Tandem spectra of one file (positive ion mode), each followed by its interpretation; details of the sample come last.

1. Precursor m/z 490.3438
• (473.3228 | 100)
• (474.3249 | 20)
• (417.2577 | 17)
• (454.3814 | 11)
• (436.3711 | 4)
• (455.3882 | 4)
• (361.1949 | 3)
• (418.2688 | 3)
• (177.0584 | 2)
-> Tentative formulas, best first: C36H44N+ (score 0.20, explains 64%). Retention 876 s.

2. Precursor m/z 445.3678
• (409.3519 | 100)
• (139.1496 | 87) = C10H19+
• (83.0867 | 51) = C6H11+
• (391.3391 | 39) = C29H43+ (loss of 3 H2O)
• (427.3600 | 28) = C29H47O2+ (loss of H2O)
• (271.2090 | 24)
• (410.3526 | 22)
• (325.2561 | 14)
• (97.1018 | 11) = C7H13+
• (307.2454 | 10)
• (269.1930 | 10)
• (253.1968 | 10)
• (392.3430 | 9)
• (173.1342 | 8)
• (381.3543 | 7) = C28H45+ (loss of CH2O2 + H2O)
• (287.2013 | 6) = C19H27O2+
• (289.2192 | 6)
• (140.1530 | 6)
-> C29H49O3+; most likely C29H48O3 as [M+H]+. No structure assigned. Class: Steroids and steroid derivatives. Retention 876 s.

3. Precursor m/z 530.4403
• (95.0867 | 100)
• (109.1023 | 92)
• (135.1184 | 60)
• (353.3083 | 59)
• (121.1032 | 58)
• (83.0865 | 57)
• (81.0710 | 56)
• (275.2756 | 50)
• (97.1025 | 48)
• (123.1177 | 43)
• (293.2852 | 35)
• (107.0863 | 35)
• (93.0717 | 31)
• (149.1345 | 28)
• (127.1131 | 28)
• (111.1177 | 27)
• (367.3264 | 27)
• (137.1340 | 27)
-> Fragments with one fitting formula: 137.1340 C10H17+, 127.1131 C8H15O+, 111.1177 C8H15+, 109.1023 C8H13+, 107.0863 C8H11+, 97.1025 C7H13+, 95.0867 C7H11+, 83.0865 C6H11+, 81.0710 C6H9+. Retention 876 s.

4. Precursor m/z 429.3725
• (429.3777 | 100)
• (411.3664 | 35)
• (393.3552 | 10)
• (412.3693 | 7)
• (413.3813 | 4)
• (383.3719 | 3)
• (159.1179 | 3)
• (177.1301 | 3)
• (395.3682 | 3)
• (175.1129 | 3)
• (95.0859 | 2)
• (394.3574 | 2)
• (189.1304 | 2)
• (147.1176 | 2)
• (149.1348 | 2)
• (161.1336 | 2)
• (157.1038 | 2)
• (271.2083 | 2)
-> Fragments with one fitting formula: 95.0859 C7H11+. Retention 877 s.

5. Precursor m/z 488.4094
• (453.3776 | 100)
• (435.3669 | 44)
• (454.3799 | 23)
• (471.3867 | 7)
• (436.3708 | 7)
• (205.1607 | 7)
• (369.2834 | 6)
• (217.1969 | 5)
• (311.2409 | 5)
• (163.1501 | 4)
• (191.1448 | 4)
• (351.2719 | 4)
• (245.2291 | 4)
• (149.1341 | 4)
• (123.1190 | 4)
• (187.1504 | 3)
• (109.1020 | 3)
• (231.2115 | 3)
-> Composition C31H54NO3+; not identified further. Retention 878 s.

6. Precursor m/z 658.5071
• (183.1030 | 100) = C10H15O3+
• (313.2772 | 65)
• (441.3777 | 57)
• (425.3794 | 51) = C30H49O+
• (165.0933 | 49)
• (101.0596 | 30) = C5H9O2+
• (589.4857 | 29) = C37H65O5+ (loss of C3H3NO)
• (259.2102 | 28)
• (247.2097 | 27)
• (407.3716 | 27)
• (83.0502 | 22) = C5H7O+
• (351.2596 | 21)
• (508.4109 | 20) = C34H54NO2+
• (314.2841 | 18) = C22H36N+
• (95.0868 | 17) = C7H11+
• (109.1022 | 16) = C8H13+
• (123.0832 | 14)
• (229.1976 | 14)
-> Tentative composition C40H68NO6+. A better scan would help confirm this. Retention 879 s.

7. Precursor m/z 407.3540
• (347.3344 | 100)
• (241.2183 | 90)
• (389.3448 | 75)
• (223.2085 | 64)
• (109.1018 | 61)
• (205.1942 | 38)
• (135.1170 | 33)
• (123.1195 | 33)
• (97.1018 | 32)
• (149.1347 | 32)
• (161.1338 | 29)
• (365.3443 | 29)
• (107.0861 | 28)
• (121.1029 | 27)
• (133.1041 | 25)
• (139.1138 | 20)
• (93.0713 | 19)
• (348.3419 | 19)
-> Losses from the precursor: H2O to 389.3448, C2H2O to 365.3443, C2H4O2 to 347.3344. Fragments with one fitting formula: 109.1018 C8H13+, 107.0861 C8H11+, 97.1018 C7H13+, 93.0713 C7H9+. Retention 880 s.

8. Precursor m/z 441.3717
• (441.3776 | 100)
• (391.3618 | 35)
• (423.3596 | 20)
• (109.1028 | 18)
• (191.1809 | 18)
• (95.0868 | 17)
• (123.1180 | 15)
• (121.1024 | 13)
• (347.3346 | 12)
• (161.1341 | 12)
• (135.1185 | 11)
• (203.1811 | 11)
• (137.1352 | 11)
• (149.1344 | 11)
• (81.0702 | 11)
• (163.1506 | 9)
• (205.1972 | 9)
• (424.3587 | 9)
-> Losses from the precursor: H2O to 423.3596. Fragments with one fitting formula: 109.1028 C8H13+, 95.0868 C7H11+, 81.0702 C6H9+. Retention 881 s.

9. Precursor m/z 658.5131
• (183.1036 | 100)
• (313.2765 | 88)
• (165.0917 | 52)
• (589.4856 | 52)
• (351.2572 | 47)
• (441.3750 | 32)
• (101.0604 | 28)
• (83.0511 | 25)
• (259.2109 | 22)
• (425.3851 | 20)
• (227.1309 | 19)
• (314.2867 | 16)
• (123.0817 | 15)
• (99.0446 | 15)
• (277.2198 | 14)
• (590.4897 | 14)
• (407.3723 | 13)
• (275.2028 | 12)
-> Tentative composition C37H70NO8+. What was isolated is the M+2 isotope of that ion. Retention 882 s.

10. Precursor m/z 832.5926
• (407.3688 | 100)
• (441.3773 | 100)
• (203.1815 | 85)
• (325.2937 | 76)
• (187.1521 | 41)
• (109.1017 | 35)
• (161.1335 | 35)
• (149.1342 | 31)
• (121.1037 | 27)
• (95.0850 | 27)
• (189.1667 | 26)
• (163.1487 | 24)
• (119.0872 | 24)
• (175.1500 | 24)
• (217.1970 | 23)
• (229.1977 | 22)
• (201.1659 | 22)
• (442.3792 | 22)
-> Fragments with one fitting formula: 109.1017 C8H13+. Retention 885 s.

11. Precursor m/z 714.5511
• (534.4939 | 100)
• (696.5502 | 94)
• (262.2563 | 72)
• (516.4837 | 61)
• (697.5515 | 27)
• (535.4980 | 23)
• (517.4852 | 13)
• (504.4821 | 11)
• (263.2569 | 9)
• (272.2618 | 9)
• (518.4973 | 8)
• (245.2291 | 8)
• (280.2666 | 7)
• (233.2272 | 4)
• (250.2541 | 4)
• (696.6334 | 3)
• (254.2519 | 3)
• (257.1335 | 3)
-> C40H76NO9+; most likely C40H75NO9 as [M+H]+. No structure assigned. Retention 886 s.

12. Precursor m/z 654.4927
• (177.0591 | 100)
• (313.2781 | 98)
• (273.1865 | 54) = C18H25O2+
• (178.0614 | 46)
• (619.4604 | 45) = C37H63O7+ (loss of H2O + NH3)
• (195.1036 | 33)
• (603.4718 | 32)
• (347.2257 | 29)
• (227.1291 | 23) = C12H19O4+
• (585.4559 | 18)
• (289.1841 | 17)
• (119.0876 | 15)
• (363.2245 | 13)
• (381.2323 | 12)
• (334.1696 | 12)
• (601.4457 | 11) = C37H61O6+ (loss of 2 H2O + NH3)
• (131.0861 | 11) = C10H11+
• (292.1595 | 10)
-> Tentative composition C37H68NO8+. Retention 888 s.

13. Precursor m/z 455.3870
• (455.3933 | 100)
• (437.3811 | 16) = C31H49O+ (loss of H2O)
• (189.1664 | 7)
• (195.1759 | 6) = C13H23O+
• (438.3844 | 5)
• (109.1023 | 5) = C8H13+
• (233.2280 | 4) = C17H29+
• (251.2399 | 3)
• (315.2714 | 3)
• (123.1177 | 2)
• (95.0872 | 2) = C7H11+
• (419.3697 | 2) = C31H47+ (loss of 2 H2O)
• (163.1501 | 2)
• (149.1346 | 2)
• (191.1455 | 2)
• (231.2123 | 2) = C17H27+
• (119.0864 | 2) = C9H11+
• (205.2013 | 2)
-> Tentative composition C31H51O2+. Retention 889 s.
Candidates for C31H50O2 [M+H]+, with the chance of each: CC(=O)C12CCC(C)C(C)C1C1=CCC3C4(C)CCC(O)C(C)(C)C4CCC3(C)C1(C)CC2: 0.09 | C=C(C)C1CCC2(C(C)=O)CCC3(C)C(CCC4C5(C)CCC(O)C(C)(C)C5CCC43C)C12: 0.08 | C=C1CC(C)(C)CC2C3=CCC4C5(C)CCC(O)C(C)(CO)C5CCC4(C)C3(C)CCC12C: 0.04 | none of these: 0.79

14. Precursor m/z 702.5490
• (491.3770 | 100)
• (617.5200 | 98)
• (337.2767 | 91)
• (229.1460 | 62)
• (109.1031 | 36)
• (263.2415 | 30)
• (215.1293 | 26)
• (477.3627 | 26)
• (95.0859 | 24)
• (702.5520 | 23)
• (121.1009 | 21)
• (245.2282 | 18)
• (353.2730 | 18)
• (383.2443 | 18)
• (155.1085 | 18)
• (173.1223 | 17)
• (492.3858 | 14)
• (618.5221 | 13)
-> Fragments with one fitting formula: 95.0859 C7H11+. Retention 889 s.

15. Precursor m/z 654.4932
• (313.2763 | 100)
• (347.2225 | 69) = C21H31O4+
• (273.1881 | 58)
• (177.0576 | 50)
• (585.4548 | 42)
• (619.4630 | 40)
• (603.4703 | 33)
• (227.1329 | 29)
• (289.1829 | 27)
• (381.2340 | 24)
• (195.1037 | 22)
• (178.0586 | 18)
• (507.4079 | 18) = C31H55O5+
• (363.2284 | 14)
• (601.4574 | 14)
• (137.0929 | 14)
• (131.0879 | 13)
• (179.0656 | 13)
-> Tentative composition C37H68NO8+. Retention 890 s.

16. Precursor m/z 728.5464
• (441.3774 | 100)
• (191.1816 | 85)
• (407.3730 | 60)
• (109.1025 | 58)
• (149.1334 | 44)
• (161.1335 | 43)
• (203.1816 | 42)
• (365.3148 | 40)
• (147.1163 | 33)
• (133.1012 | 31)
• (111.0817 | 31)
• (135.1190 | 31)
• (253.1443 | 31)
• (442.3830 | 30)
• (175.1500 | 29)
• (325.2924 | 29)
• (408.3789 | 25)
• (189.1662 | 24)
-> Fragments with one fitting formula: 109.1025 C8H13+. Retention 890 s.

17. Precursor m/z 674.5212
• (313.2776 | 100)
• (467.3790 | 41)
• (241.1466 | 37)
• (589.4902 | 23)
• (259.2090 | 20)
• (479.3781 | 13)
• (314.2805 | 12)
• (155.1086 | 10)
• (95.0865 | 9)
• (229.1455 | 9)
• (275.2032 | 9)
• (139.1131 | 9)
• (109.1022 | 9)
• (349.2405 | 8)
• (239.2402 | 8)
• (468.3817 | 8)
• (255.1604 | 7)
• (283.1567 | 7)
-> Fragments with one fitting formula: 139.1131 C9H15O+, 109.1022 C8H13+, 95.0865 C7H11+. Retention 891 s.

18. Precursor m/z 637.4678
• (619.4621 | 100) = C37H63O7+ (loss of H2O)
• (313.2763 | 77) = C19H37O3+
• (381.2312 | 65)
• (177.0568 | 50)
• (109.0660 | 29) = C7H9O+
• (273.1913 | 27)
• (290.1935 | 21)
• (307.1957 | 20)
• (178.0629 | 18)
• (289.1855 | 14)
• (620.4628 | 13)
• (137.0979 | 13)
• (335.2047 | 13) = C16H31O7+
• (317.1938 | 11) = C16H29O6+
• (585.4495 | 11)
• (602.4542 | 11)
• (347.2244 | 10) = C21H31O4+
• (147.0832 | 10)
-> Tentative composition C37H65O8+. Retention 892 s.

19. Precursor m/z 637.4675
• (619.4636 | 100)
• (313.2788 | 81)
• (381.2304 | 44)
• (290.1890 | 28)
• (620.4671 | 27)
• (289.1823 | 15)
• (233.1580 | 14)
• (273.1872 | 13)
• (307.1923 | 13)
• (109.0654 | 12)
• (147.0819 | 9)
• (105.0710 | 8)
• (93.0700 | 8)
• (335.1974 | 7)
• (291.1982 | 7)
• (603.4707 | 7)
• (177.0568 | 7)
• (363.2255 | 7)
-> Tentative composition C37H65O8+. Retention 894 s.

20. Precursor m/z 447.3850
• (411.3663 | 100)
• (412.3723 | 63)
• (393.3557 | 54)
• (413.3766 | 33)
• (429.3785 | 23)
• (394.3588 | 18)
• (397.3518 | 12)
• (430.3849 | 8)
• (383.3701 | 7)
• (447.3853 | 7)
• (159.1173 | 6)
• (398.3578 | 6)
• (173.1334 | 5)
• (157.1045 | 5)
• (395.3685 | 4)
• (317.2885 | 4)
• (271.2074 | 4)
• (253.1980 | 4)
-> Tentative composition C29H51O3+. This ion alone may not settle the call. Retention 895 s.

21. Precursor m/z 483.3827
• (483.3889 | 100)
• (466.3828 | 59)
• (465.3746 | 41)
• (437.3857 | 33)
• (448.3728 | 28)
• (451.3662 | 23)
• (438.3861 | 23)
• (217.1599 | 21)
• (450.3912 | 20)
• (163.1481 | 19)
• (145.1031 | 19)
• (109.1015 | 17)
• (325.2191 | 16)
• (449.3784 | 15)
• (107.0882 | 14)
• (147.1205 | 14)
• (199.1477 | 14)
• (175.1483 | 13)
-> Losses from the precursor: H2O to 465.3746. Fragments with one fitting formula: 109.1015 C8H13+. Retention 895 s.

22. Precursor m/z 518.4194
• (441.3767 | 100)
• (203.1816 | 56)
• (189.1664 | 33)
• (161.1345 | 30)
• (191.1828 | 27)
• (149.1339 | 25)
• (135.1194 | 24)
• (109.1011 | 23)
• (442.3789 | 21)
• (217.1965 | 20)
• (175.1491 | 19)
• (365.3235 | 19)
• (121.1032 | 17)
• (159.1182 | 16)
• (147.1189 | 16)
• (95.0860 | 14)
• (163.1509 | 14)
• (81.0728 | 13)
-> Composition C32H56NO4+; not identified further. A better scan would help confirm this. Much of the strong signal is not assigned to this ion. Retention 896 s.

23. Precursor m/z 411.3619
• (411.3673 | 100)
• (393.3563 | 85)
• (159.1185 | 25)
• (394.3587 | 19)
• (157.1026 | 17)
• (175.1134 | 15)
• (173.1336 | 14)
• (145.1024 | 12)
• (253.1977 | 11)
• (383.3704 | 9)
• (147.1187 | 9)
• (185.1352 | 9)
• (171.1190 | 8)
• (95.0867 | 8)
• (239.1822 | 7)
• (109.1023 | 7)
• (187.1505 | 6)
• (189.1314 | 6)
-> Fragments with one fitting formula: 109.1023 C8H13+, 95.0867 C7H11+. Retention 898 s.

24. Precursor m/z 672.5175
• (441.3771 | 100)
• (407.3699 | 39) = C30H47+
• (325.2924 | 28)
• (197.1193 | 25)
• (442.3796 | 22)
• (215.1295 | 17)
• (191.1821 | 12)
• (313.2780 | 12)
• (408.3804 | 8) = C26H50NO2+
• (203.1808 | 7) = C15H23+
• (109.1014 | 7) = C8H13+
• (229.1993 | 6)
• (147.1201 | 6)
• (179.1081 | 5) = C11H15O2+
• (127.1123 | 5) = C8H15O+
• (217.1995 | 5)
• (423.3675 | 4)
• (399.2448 | 4)
-> Tentative composition C41H70NO6+. Retention 903 s.

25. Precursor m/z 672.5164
• (441.3767 | 100) = C30H49O2+
• (407.3714 | 39)
• (197.1201 | 23)
• (442.3815 | 19)
• (325.2933 | 17)
• (215.1293 | 15) = C11H19O4+
• (205.1983 | 8)
• (191.1830 | 7)
• (203.1803 | 7) = C15H23+
• (313.2758 | 6)
• (189.1632 | 6) = C14H21+
• (408.3763 | 6)
• (109.1006 | 6) = C8H13+
• (399.2422 | 5)
• (107.0868 | 4) = C8H11+
• (147.1189 | 4)
• (201.1642 | 4)
• (121.0999 | 4)
-> Tentative composition C41H70NO6+. Retention 904 s.

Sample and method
Source given for the study: eudicotyledons
Acquired on: Maxis II q-TOF
Preparation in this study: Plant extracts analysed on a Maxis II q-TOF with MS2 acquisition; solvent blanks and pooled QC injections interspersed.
Title: Various plant parts
Tags: Euphorbia, LC-MS
